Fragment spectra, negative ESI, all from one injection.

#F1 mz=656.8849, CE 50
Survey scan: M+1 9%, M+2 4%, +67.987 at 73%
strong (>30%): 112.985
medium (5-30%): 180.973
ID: Likely inorganic or metal-containing ion. (p = 0.80). RT 43 s.

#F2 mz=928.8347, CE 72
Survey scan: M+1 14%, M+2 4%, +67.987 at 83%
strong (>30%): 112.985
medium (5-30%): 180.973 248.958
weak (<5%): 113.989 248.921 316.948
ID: Likely salt cluster ion: C14H10O24F6Na11-. (p = 0.85). RT 46 s.

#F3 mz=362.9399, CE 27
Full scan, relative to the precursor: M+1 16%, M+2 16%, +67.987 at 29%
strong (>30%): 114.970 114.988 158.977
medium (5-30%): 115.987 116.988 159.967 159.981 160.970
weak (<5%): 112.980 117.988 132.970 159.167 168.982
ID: Likely inorganic or metal-containing ion. (p = 0.80). RT 47 s.

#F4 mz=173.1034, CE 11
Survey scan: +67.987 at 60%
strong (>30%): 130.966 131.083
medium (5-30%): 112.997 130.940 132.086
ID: Best ion formula, uncertain: C6H13N4O2-. A better scan would help confirm this. RT 48 s.

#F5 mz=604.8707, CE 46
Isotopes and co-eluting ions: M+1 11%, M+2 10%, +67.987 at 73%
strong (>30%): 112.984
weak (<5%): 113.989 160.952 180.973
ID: Likely salt cluster ion: C9H9O18Na7K-. (p = 0.59). RT 51 s.

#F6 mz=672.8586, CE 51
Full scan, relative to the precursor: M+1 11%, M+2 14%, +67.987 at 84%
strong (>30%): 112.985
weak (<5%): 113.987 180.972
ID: Likely inorganic or metal-containing ion. A better scan would help confirm this. (p = 0.77). RT 52 s.

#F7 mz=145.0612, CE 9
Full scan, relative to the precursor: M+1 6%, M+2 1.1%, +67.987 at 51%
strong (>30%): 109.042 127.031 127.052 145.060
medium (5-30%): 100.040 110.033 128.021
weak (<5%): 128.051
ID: Composition C5H9N2O3-; not identified further. A better scan would help confirm this. RT 66 s.

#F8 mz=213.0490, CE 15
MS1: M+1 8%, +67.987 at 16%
strong (>30%): 127.051 [C5H7N2O2- (CH3NaO3 lost)] 145.061 [C5H9N2O3- (CHNaO2 lost)]
medium (5-30%): 101.074 109.041 [C5H5N2O- (CH5NaO4 lost)] 128.036 128.055 145.033 146.063 170.016
weak (<5%): 102.073 145.097 146.081 154.008 154.086
ID: Best ion formula, uncertain: C6H10N2NaO5-. Another ion of the same compound would help confirm this. (p = 0.63). RT 70 s.

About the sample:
Sample origin: Homo sapiens
MS platform: Agilent 6550 QTOF
Material: follicular fluid
Method: HILIC negative mode
Clinical group: unexplained infertility
Sample: sample source: Follicular fluid; fertility status: UI
Title: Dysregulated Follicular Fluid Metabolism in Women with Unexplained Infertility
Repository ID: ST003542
